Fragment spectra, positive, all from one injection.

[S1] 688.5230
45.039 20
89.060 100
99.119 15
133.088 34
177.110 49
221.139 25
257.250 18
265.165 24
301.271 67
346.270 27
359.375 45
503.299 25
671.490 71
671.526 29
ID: Ion C34H74NO12+, likely [M+NH4]+ of C34H70O12; structure open. Likely class: Organooxygen compounds. RT 472 s.
Assigned peaks: 671.490: C34H71O12+ loss of NH3; 265.165: C12H25O6+; 257.250: C16H33O2+; 221.139: C10H21O5+; 133.088: C6H13O3+; 89.060: C4H9O2+
Possible structures for C34H70O12 [M+NH4]+ (probability): CCCCCCCCCCCCOCCOCCOCCOCCOCCOCCOCCOCCOCCOCCOCCO, p=0.44; CCCCCCCOCCOCCOCCOCCOCCOCCOCCOCCOCCOCCOCCOCCCCC, p=0.13; CCCCCCCCCOCCOCCOCCOCCOCCOCCOCCOCCOCCOCCOCCOCCC, p=0.05; CCCCCCOCCOCCOCCOCCOCCOCCOCCOCCOCCOCCOCCOCCCCCC, p=0.04; CCCCCCCCOCCOCCOCCOCCOCCOCCOCCOCCOCCOCCOCCOCCCC, p=0.03; none of these, p=0.31

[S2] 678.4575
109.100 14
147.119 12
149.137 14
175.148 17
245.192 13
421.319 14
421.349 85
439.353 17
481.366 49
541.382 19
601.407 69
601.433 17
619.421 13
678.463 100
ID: Tentative composition C38H64NO9+. RT 469 s.
Assigned peaks: 678.463: C38H64NO9+ (precursor); 619.421: C36H59O8+ loss of C2H5NO; 601.433: C33H61O9+ loss of C5H3N; 601.407: C36H57O7+ loss of C2H7NO2; 481.366: C32H49O3+; 421.349: C30H45O+; 421.319: C22H45O7+; 245.192: C17H25O+; 175.148: C13H19+; 147.119: C11H15+; 109.100: C8H13+

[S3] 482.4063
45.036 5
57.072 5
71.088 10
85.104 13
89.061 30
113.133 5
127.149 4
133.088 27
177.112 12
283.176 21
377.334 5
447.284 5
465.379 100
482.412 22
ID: Ion C25H56NO7+, likely [M+NH4]+ of C25H52O7; structure open. RT 474 s.
Assigned peaks: 465.379: C25H53O7+ loss of NH3; 283.176: C12H27O7+; 127.149: C9H19+; 113.133: C8H17+
Possible structures for C25H52O7 [M+NH4]+ (probability): CCCCCCCCCCCCCOCCOCCOCCOCCOCCOCCO, p=0.33; CC(C)CCCCCCCCCCOCCOCCOCCOCCOCCOCCO, p=0.15; none of these, p=0.52

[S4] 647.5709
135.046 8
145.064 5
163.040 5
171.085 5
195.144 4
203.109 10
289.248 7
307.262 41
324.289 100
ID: Tentative composition C40H75N2O4+. This scan alone may not settle the call. RT 462 s.
Assigned peaks: 324.289: C20H38NO2+; 289.248: C15H33N2O3+; 203.109: C13H15O2+; 163.040: C9H7O3+; 145.064: C10H9O+; 135.046: C8H7O2+

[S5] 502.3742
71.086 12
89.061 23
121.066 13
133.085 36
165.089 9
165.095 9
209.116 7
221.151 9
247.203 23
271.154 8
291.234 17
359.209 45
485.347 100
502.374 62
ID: [M+NH4]+ of C27H48O7; a weak lead is CCCCCCCCCc1ccc(OCCOCCOCCOCCOCCOCCO)cc1 or something close to it. Likely class: Benzene and substituted derivatives. RT 461 s.
Assigned peaks: 502.374: C27H52NO7+ (precursor); 485.347: C27H49O7+ loss of NH3; 359.209: C18H31O7+; 271.154: C14H23O5+; 209.116: C12H17O3+; 121.066: C8H9O+; 71.086: C5H11+
Possible structures for C27H48O7 [M+NH4]+ (probability): CCCCCCC(C)(C)c1ccc(OCCOCCOCCOCCOCCOCCO)cc1, p=0.21; CCCCCCCCCc1ccc(OCCOCCOCCOCCOCCOCCO)cc1, p=0.14; none of these, p=0.65

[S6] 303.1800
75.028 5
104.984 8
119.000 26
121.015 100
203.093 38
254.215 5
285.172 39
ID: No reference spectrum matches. Formula candidates: C16H23N4O2+ 0.13. RT 469 s.

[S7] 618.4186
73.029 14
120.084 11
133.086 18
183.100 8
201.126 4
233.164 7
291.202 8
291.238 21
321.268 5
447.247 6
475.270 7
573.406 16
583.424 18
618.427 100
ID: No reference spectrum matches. Formula: undetermined. Low-mass fragments fit 73.029 C3H5O2+. RT 465 s.

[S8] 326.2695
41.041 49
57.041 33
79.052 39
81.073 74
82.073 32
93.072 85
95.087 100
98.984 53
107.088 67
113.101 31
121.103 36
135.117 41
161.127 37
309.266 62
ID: Composition C19H36NO3+; not identified further. Some main peaks are unassigned, so the spectrum may be mixed. RT 470 s.

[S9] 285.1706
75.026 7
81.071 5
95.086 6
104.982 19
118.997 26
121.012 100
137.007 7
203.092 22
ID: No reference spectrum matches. Formula candidates: C15H25O5+ 0.76; C16H29S2+ 0.08. If right, neutral C15H24O5, [M+H]+. If C15H25O5+: main product ions: 203.092 C9H15O5+, 121.012 C3H5O5+, 118.997 C3H3O5+, 104.982 C2HO5+, 95.086 C7H11+, 81.071 C6H9+. RT 468 s.

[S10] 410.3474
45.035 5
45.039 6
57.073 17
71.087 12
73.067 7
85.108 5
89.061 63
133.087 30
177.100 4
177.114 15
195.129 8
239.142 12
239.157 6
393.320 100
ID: [M+NH4]+ of C21H44O6; a weak lead is 2-[2-[2-[2-(2-undecoxyethoxy)ethoxy]ethoxy]ethoxy]ethanol, CCCCCCCCCCCOCCOCCOCCOCCOCCO or something close to it. Likely class: Organooxygen compounds. RT 462 s.
Assigned peaks: 393.320: C21H45O6+ loss of NH3; 71.087: C5H11+; 45.035: C2H5O+
Possible structures for C21H44O6 [M+NH4]+ (probability): 2-[2-[2-[2-(2-undecoxyethoxy)ethoxy]ethoxy]ethoxy]ethanol, CCCCCCCCCCCOCCOCCOCCOCCOCCO, p=0.52; CC(C)CCCCCCCCOCCOCCOCCOCCOCCO, p=0.06; CCCCCCCC(C)CCOCCOCCOCCOCCOCCO, p=0.05; CCC(C)CCCCCCCOCCOCCOCCOCCOCCO, p=0.05; none of these, p=0.32

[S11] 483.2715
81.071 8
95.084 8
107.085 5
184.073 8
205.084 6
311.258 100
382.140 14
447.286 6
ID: A weak lead: LPG 16:1, C22H43O9P, [M+H]+. RT 463 s.
Assigned peaks: 311.258: C19H35O3+; 205.084: C12H13O3+; 107.085: C8H11+; 81.071: C6H9+

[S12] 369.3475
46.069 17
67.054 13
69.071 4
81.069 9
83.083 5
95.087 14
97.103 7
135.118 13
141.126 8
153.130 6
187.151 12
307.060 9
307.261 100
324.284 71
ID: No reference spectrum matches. Formula: undetermined. Low-mass fragments fit 135.118 C10H15+, 97.103 C7H13+, 95.087 C7H11+. RT 462 s.

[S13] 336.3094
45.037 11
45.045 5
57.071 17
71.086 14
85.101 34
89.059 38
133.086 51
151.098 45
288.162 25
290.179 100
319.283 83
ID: Composition C18H42NO4+; not identified further. RT 465 s.
Assigned peaks: 319.283: C18H39O4+ loss of NH3; 151.098: C6H15O4+; 85.101: C6H13+; 71.086: C5H11+; 57.071: C4H9+

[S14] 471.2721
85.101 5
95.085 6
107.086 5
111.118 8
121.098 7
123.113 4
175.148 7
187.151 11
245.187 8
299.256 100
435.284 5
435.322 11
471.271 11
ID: Likely the lipid LPG 15:0 (C21H43O9P, [M+H]+). This scan alone may not settle the call. RT 472 s.
Assigned peaks: 471.271: C21H44O9P+ (precursor); 299.256: C18H35O3+; 175.148: C13H19+; 111.118: C8H15+; 107.086: C8H11+; 95.085: C7H11+; 85.101: C6H13+

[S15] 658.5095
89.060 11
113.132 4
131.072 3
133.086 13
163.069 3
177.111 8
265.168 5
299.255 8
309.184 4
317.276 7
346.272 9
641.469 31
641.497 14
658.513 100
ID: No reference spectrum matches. Formula: undetermined. Low-mass fragments fit 113.132 C8H17+, 89.060 C4H9O2+. Possible markers: 89.060 (polyethylene glycol unit). RT 467 s.

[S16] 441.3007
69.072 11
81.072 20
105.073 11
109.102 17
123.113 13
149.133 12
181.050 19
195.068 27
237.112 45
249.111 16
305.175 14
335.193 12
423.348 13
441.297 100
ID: Tentative composition C28H41O4+. RT 463 s.

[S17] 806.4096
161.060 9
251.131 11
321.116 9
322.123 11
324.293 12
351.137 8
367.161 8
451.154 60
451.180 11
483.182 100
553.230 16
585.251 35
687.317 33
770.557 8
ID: Tentative composition C45H60NO12+. RT 464 s.
Assigned peaks: 687.317: C40H47O10+; 585.251: C35H37O8+; 553.230: C27H37O12+; 483.182: C30H27O6+; 367.161: C15H27O10+; 351.137: C25H19O2+; 324.293: C20H38NO2+; 322.123: C23H16NO+; 161.060: C10H9O2+

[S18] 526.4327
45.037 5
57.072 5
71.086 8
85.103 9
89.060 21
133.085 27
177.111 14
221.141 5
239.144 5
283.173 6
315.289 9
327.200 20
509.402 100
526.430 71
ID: Ion C27H60NO8+, likely [M+NH4]+ of C27H56O8; structure open. RT 472 s.
Assigned peaks: 526.430: C27H60NO8+ (precursor); 509.402: C27H57O8+ loss of NH3; 327.200: C14H31O8+; 85.103: C6H13+; 71.086: C5H11+
Possible structures for C27H56O8 [M+NH4]+ (probability): CCCCCCCCCCCCCOCCOCCOCCOCCOCCOCCOCCO, p=0.23; CC(C)CCCCCCCCCCOCCOCCOCCOCCOCCOCCOCCO, p=0.16; none of these, p=0.61

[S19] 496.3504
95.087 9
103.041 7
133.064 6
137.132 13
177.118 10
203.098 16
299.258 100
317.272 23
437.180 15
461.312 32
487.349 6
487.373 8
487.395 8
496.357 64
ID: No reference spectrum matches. Formula: undetermined. Losses from the precursor: H2O + NH3 to 461.312. Low-mass fragments fit 95.087 C7H11+. RT 472 s.

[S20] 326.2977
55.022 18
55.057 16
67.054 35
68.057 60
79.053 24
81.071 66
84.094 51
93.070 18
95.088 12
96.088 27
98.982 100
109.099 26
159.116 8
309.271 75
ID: Tentative composition C20H38NO2+. What was isolated is the M+2 isotope of that ion. RT 462 s.

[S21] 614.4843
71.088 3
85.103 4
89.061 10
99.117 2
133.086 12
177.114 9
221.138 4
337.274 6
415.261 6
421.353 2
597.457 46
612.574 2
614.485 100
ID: [M+NH4]+ of C31H64O10; a weak lead is CCCCCCCCCCCCCOCCOCCOCCOCCOCCOCCOCCOCCOCCO or something close to it. Likely class: Organooxygen compounds. RT 466 s.
Assigned peaks: 614.485: C31H68NO10+ (precursor); 597.457: C31H65O10+ loss of NH3; 421.353: C23H49O6+; 337.274: C21H37O3+; 221.138: C10H21O5+; 133.086: C6H13O3+; 99.117: C7H15+; 89.061: C4H9O2+
Possible structures for C31H64O10 [M+NH4]+ (probability): CCCCCCCCCCCCCOCCOCCOCCOCCOCCOCCOCCOCCOCCO, p=0.37; CC(C)CCCCCCCCCCOCCOCCOCCOCCOCCOCCOCCOCCOCCO, p=0.06; CCCCCCCCCCC(C)COCCOCCOCCOCCOCCOCCOCCOCCOCCO, p=0.04; none of these, p=0.53

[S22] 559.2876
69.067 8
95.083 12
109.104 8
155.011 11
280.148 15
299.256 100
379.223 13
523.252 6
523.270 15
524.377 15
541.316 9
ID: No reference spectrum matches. Formula candidates: C29H44NaO9+ 0.20. Losses from the precursor: 2 H2O to 523.270, C6H12O6 to 379.223. RT 474 s.

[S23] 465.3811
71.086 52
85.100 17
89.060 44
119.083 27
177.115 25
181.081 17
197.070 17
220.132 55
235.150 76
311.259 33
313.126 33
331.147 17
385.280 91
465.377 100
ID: Tentative composition C25H53O7+. This scan alone may not settle the call. RT 474 s.

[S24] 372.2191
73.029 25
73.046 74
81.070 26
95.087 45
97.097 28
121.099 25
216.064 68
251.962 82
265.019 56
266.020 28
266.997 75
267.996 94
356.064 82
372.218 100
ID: Tentative composition C22H30NO4+. Another ion of the same compound would help confirm this. RT 463 s.

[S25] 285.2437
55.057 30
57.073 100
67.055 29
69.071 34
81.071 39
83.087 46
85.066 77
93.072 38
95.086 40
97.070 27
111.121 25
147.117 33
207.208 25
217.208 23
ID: Composition C17H33O3+; not identified further. RT 464 s.
Assigned peaks: 147.117: C11H15+; 95.086: C7H11+; 93.072: C7H9+; 85.066: C5H9O+; 83.087: C6H11+; 81.071: C6H9+; 69.071: C5H9+; 67.055: C5H7+

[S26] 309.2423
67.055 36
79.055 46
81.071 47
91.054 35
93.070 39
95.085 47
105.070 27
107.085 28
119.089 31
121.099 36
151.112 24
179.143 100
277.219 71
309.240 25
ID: A weak lead: FA 18:3;O methyl ester, C19H32O3, [M+H]+. RT 469 s.
Assigned peaks: 309.240: C19H33O3+ (precursor); 277.219: C18H29O2+ loss of CH4O; 179.143: C12H19O+; 151.112: C10H15O+; 107.085: C8H11+; 105.070: C8H9+; 95.085: C7H11+; 93.070: C7H9+; 91.054: C7H7+; 81.071: C6H9+; 79.055: C6H7+; 67.055: C5H7+

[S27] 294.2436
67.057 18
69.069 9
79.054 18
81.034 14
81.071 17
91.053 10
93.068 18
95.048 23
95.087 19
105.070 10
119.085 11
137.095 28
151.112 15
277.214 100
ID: Composition C18H32NO2+; not identified further. RT 470 s.
Assigned peaks: 151.112: C10H15O+; 119.085: C9H11+; 105.070: C8H9+; 95.087: C7H11+; 95.048: C6H7O+; 93.068: C7H9+; 91.053: C7H7+; 81.071: C6H9+; 81.034: C5H5O+; 79.054: C6H7+; 69.069: C5H9+

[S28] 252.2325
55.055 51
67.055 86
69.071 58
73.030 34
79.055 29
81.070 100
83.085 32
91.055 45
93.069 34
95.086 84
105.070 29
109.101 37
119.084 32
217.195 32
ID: A weak lead: FA 16:2 amide, C16H29NO, [M+H]+. RT 462 s.
Assigned peaks: 217.195: C16H25+ loss of H2O + NH3; 109.101: C8H13+; 105.070: C8H9+; 95.086: C7H11+; 93.069: C7H9+; 91.055: C7H7+; 83.085: C6H11+; 81.070: C6H9+; 79.055: C6H7+; 69.071: C5H9+; 67.055: C5H7+; 55.055: C4H7+

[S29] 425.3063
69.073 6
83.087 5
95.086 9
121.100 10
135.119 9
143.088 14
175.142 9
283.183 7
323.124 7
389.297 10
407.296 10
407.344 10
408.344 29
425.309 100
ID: Tentative composition C28H41O3+. This scan alone may not settle the call. RT 470 s.

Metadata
Source given for the study: unidentified soil organisms
Instrument: TripleTOF 5600
Method: positive mode, TripleTOF 5600
Material: soil
Dataset: Nitrogen deposition soil samples
Tags: untargeted soil metabolomics
